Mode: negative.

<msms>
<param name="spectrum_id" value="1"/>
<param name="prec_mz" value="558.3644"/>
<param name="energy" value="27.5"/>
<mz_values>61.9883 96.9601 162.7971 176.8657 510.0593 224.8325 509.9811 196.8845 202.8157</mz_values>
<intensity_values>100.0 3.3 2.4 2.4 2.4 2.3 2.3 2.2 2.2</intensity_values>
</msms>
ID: Ion formula probably C29H52NO9-. Confidence 0.72.

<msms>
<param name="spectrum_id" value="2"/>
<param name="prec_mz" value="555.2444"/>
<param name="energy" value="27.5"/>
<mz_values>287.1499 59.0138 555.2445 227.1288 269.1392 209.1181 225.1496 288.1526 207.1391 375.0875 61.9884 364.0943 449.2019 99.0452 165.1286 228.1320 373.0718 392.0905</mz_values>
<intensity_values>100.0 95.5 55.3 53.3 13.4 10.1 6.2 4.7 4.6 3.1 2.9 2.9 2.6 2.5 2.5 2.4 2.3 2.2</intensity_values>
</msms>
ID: Ion C27H39O12-, likely [M-H]- of C27H40O12; structure open. Confidence 0.96.
Peak formulas, by exact mass: 59.0138 = C2H3O2-; 207.1391 = C13H19O2-; 209.1181 = C12H17O3-; 225.1496 = C13H21O3-; 227.1288 = C12H19O4-; 555.2445 = C27H39O12- precursor

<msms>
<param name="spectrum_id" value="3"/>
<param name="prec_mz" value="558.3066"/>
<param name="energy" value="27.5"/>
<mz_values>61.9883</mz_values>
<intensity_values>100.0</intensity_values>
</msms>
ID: Ion formula probably C31H44NO8-. Confidence 0.78.

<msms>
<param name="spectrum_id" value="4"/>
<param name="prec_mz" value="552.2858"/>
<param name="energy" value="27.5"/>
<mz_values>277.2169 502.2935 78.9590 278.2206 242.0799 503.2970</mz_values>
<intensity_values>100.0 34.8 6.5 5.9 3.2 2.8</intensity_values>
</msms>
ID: Ion formula probably C26H48ClNO7P-.

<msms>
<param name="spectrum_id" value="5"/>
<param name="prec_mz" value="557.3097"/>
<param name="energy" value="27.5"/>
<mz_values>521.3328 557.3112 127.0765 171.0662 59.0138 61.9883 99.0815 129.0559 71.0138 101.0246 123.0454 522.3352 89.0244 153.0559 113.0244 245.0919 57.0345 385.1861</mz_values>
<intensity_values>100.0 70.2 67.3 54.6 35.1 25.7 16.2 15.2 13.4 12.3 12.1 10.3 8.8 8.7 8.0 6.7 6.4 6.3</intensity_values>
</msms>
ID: Low-mass fragments fit 153.0559 C8H9O3-, 129.0559 C6H9O3-, 127.0765 C7H11O2-, 123.0454 C7H7O2-, 113.0244 C5H5O3-, 101.0246 C4H5O3-, 99.0815 C6H11O-, 89.0244 C3H5O3-, 71.0138 C3H3O2-, 59.0138 C2H3O2-, 57.0345 C3H5O-.

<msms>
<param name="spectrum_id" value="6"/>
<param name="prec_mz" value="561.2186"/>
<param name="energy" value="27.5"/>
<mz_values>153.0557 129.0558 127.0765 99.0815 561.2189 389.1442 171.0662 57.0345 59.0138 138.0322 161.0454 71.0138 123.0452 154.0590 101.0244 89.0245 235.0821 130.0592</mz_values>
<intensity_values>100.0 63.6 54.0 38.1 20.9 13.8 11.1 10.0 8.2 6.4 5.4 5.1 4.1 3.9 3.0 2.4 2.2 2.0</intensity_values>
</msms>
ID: Ion formula probably C25H37O14-. Confidence 0.83.
Peak formulas, by exact mass: 57.0345 = C3H5O-; 59.0138 = C2H3O2-; 71.0138 = C3H3O2-; 99.0815 = C6H11O-; 123.0452 = C7H7O2-; 127.0765 = C7H11O2-; 129.0558 = C6H9O3-; 153.0557 = C8H9O3-; 161.0454 = C6H9O5-; 171.0662 = C8H11O4-; 561.2189 = C25H37O14- precursor

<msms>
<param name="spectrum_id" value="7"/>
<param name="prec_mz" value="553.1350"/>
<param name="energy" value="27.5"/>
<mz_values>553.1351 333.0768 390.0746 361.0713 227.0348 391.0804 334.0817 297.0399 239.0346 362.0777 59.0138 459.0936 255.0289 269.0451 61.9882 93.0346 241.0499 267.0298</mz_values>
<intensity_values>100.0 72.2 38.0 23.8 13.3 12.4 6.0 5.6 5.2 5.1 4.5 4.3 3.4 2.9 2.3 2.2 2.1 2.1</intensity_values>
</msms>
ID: Ion C28H25O12-, likely [M-H]- of C28H26O12; structure open.

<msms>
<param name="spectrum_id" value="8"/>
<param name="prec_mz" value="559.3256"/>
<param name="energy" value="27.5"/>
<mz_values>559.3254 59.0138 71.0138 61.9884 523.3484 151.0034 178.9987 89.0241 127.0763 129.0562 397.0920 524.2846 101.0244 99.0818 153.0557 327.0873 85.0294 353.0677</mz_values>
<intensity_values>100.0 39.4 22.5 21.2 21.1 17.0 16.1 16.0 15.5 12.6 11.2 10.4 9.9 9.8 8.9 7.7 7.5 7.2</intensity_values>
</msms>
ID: Low-mass fragments fit 129.0562 C6H9O3-, 101.0244 C4H5O3-, 99.0818 C6H11O-, 85.0294 C4H5O2-, 71.0138 C3H3O2-, 59.0138 C2H3O2-.

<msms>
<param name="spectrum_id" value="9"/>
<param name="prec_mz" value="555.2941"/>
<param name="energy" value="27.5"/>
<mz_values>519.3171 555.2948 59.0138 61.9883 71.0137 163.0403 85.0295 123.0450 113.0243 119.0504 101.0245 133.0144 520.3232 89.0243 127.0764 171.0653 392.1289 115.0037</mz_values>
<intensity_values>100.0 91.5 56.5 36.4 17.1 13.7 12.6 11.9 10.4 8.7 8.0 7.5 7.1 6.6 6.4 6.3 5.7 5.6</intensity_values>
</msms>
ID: Low-mass fragments fit 127.0764 C7H11O2-, 115.0037 C4H3O4-, 113.0243 C5H5O3-, 101.0245 C4H5O3-, 89.0243 C3H5O3-, 85.0295 C4H5O2-, 71.0137 C3H3O2-, 59.0138 C2H3O2-.

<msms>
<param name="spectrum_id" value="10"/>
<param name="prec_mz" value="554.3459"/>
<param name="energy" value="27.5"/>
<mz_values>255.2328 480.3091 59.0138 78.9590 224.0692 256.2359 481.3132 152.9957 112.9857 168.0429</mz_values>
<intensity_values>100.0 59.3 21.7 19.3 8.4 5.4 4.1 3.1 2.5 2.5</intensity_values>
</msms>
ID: Ion formula C26H53NO9P-; adduct and structure open.

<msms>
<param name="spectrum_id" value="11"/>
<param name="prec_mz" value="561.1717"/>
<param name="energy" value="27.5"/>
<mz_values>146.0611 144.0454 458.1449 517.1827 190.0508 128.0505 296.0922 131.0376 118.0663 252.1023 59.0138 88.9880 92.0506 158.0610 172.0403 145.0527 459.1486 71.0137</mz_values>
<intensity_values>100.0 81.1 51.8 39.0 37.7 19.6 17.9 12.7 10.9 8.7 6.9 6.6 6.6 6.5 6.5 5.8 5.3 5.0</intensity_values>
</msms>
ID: Neutral losses: CO2 to 517.1827. Low-mass fragments fit 145.0527 C7H5N4-, 128.0505 C9H6N-, 118.0663 C8H8N-, 92.0506 C6H6N-, 59.0138 C2H3O2-.

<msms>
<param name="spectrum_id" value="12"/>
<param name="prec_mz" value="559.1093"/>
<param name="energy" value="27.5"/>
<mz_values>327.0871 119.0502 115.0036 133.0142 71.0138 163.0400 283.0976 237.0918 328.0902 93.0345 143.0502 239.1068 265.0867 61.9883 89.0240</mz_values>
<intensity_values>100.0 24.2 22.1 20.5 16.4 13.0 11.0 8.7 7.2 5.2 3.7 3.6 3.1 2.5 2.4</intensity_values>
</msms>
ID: Ion formula probably C26H23O14-. Confidence 0.51.
Peak formulas, by exact mass: 71.0138 = C3H3O2-; 93.0345 = C6H5O-; 115.0036 = C4H3O4-; 119.0502 = C8H7O-; 133.0142 = C4H5O5-; 163.0400 = C9H7O3-; 283.0976 = C17H15O4-

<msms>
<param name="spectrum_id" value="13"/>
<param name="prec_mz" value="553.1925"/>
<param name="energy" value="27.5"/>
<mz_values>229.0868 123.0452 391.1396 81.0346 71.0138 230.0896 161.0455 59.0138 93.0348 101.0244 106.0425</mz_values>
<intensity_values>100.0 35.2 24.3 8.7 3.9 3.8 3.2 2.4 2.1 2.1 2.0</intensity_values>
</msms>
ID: Ion C26H33O13-, likely [M-H]- of C26H34O13; structure open.

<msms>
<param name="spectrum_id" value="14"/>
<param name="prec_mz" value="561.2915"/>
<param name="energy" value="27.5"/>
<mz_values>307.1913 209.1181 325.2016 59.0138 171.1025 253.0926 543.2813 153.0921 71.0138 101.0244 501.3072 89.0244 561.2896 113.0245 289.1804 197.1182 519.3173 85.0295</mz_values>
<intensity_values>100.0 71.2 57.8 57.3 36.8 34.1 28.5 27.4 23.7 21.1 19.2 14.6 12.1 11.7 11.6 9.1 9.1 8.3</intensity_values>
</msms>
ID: Ion formula C27H45O12-; adduct and structure open. Confidence 1.00.
Peak formulas, by exact mass: 59.0138 = C2H3O2-; 71.0138 = C3H3O2-; 85.0295 = C4H5O2-; 89.0244 = C3H5O3-; 101.0244 = C4H5O3-; 113.0245 = C5H5O3-; 153.0921 = C9H13O2-; 171.1025 = C9H15O3-; 197.1182 = C11H17O3-; 209.1181 = C12H17O3-; 543.2813 = C27H43O11- loss of H2O; 561.2896 = C27H45O12- precursor

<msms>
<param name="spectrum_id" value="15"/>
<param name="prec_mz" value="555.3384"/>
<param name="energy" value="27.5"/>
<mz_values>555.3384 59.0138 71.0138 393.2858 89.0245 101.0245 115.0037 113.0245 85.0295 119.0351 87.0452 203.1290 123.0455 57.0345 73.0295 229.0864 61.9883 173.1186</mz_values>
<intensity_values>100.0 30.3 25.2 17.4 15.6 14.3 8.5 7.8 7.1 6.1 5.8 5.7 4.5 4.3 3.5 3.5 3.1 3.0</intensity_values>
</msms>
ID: Ion formula probably C26H51O12-. Confidence 0.82.
Peak formulas, by exact mass: 57.0345 = C3H5O-; 59.0138 = C2H3O2-; 71.0138 = C3H3O2-; 73.0295 = C3H5O2-; 85.0295 = C4H5O2-; 87.0452 = C4H7O2-; 89.0245 = C3H5O3-; 101.0245 = C4H5O3-; 113.0245 = C5H5O3-; 115.0037 = C4H3O4-; 119.0351 = C4H7O4-; 123.0455 = C7H7O2-; 173.1186 = C9H17O3-; 203.1290 = C10H19O4-; 393.2858 = C20H41O7- loss of C6H10O5; 555.3384 = C26H51O12- precursor

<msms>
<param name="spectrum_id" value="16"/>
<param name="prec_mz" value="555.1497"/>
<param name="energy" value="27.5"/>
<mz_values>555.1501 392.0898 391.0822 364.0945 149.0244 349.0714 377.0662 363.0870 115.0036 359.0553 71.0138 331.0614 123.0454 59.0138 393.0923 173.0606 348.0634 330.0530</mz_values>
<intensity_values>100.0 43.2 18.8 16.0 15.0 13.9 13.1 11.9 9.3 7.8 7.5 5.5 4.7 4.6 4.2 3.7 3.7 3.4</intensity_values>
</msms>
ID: Low-mass fragments fit 123.0454 C7H7O2-, 115.0036 C4H3O4-, 71.0138 C3H3O2-, 59.0138 C2H3O2-.

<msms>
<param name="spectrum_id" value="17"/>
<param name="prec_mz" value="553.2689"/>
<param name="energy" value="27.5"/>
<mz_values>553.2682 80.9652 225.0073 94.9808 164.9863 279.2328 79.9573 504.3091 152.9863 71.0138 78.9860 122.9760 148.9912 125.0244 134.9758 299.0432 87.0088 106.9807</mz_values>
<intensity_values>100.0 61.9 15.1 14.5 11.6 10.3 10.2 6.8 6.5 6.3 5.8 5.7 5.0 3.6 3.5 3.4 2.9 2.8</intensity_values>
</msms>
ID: Ion C25H45O11S-, likely [M-H]- of C25H46O11S; structure open. Class: Glycerolipids. Confidence 0.99.
Peak formulas, by exact mass: 71.0138 = C3H3O2-; 78.9860 = CH3O2S-; 80.9652 = HO3S-; 87.0088 = C3H3O3-; 94.9808 = CH3O3S-; 106.9807 = C2H3O3S-; 122.9760 = C2H3O4S-; 125.0244 = C6H5O3-; 134.9758 = C3H3O4S-; 148.9912 = C4H5O4S-; 152.9863 = C3H5O5S-; 164.9863 = C4H5O5S-; 225.0073 = C6H9O7S-; 553.2682 = C25H45O11S- precursor

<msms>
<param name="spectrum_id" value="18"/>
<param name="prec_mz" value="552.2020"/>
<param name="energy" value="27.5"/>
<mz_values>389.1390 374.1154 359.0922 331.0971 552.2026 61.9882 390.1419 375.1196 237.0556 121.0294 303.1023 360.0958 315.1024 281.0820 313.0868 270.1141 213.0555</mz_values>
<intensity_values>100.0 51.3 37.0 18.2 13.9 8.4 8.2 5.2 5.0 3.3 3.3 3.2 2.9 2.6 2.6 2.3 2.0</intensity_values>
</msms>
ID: Ion formula C33H30NO7-; adduct and structure open.

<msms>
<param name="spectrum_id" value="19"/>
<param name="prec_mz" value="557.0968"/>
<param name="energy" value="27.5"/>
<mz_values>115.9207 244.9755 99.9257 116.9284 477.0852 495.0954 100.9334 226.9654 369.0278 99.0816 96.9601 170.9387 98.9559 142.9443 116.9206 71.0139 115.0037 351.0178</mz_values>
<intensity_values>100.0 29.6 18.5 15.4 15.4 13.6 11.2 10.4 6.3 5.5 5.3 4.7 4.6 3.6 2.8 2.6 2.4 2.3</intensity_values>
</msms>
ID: Reads as inorganic or metal-containing ion. Confidence 0.65.

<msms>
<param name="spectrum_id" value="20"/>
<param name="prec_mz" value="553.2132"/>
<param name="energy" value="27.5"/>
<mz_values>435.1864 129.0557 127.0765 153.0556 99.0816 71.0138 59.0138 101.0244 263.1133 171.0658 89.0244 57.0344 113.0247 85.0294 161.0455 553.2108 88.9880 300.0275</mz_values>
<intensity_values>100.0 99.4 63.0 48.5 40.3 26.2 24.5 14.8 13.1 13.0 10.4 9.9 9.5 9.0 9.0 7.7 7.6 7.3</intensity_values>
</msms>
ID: Ion C23H37O15-, likely [M-H]- of C23H38O15; structure open. Confidence 0.95.
Peak formulas, by exact mass: 57.0344 = C3H5O-; 59.0138 = C2H3O2-; 71.0138 = C3H3O2-; 85.0294 = C4H5O2-; 88.9880 = C2HO4-; 89.0244 = C3H5O3-; 99.0816 = C6H11O-; 101.0244 = C4H5O3-; 113.0247 = C5H5O3-; 127.0765 = C7H11O2-; 129.0557 = C6H9O3-; 153.0556 = C8H9O3-; 161.0455 = C6H9O5-; 553.2108 = C23H37O15- precursor

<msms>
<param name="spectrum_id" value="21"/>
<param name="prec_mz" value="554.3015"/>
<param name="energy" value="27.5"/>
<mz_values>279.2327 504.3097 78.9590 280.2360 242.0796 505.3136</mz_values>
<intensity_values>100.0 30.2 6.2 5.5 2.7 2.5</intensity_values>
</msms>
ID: Ion formula probably C26H50ClNO7P-.

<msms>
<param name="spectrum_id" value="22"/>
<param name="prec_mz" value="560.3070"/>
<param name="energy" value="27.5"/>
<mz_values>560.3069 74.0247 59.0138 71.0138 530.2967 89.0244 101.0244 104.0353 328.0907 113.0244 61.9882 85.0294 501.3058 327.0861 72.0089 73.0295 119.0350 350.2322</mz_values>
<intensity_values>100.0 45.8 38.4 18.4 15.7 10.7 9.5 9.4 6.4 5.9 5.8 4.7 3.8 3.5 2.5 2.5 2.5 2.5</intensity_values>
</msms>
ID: Low-mass fragments fit 113.0244 C5H5O3-, 104.0353 C3H6NO3-, 101.0244 C4H5O3-, 89.0244 C3H5O3-, 85.0294 C4H5O2-, 74.0247 C2H4NO2-, 73.0295 C3H5O2-, 72.0089 C2H2NO2-, 71.0138 C3H3O2-, 59.0138 C2H3O2-.

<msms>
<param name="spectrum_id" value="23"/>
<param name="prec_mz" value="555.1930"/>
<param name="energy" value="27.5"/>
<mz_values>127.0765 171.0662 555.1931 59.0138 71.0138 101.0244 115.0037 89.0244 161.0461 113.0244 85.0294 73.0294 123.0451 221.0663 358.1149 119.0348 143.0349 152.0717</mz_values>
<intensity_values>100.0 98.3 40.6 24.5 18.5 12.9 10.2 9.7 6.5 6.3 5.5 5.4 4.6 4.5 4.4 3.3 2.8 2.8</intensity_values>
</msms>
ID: Ion formula probably C22H35O16-. Confidence 0.81.
Peak formulas, by exact mass: 59.0138 = C2H3O2-; 71.0138 = C3H3O2-; 73.0294 = C3H5O2-; 85.0294 = C4H5O2-; 89.0244 = C3H5O3-; 101.0244 = C4H5O3-; 113.0244 = C5H5O3-; 115.0037 = C4H3O4-; 123.0451 = C7H7O2-; 127.0765 = C7H11O2-; 161.0461 = C6H9O5-; 171.0662 = C8H11O4-; 555.1931 = C22H35O16- precursor
Ranked candidates for C21H34O14 [M+HCOO]-: Rehmannioside C, CC1(OC2OC(CO)C(O)C(O)C2O)CC(O)C2C=COC(OC3OC(CO)C(O)C(O)C3O)C21 0.14; other 0.86

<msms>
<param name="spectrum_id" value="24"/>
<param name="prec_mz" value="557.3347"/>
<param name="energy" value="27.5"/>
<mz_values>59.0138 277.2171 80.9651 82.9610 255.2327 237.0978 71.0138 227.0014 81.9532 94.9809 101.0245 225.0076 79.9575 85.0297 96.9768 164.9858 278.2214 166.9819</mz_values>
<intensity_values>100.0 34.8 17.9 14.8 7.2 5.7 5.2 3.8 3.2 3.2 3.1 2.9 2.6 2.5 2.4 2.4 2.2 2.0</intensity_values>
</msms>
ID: Low-mass fragments fit 71.0138 C3H3O2-, 59.0138 C2H3O2-.

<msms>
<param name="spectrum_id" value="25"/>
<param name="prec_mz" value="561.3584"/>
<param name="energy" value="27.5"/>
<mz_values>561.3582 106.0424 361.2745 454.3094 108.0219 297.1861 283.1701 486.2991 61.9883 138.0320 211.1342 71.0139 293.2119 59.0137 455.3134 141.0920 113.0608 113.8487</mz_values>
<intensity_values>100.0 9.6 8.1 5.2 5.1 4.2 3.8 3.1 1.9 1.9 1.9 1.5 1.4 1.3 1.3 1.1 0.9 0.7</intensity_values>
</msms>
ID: Low-mass fragments fit 113.0608 C6H9O2-, 71.0139 C3H3O2-, 59.0137 C2H3O2-.

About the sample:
Study organism: Bletilla striata
Instrument: Q Exactive
Study: Reference metabolome of Bletilla striata, several tissues, redundant spectra removed
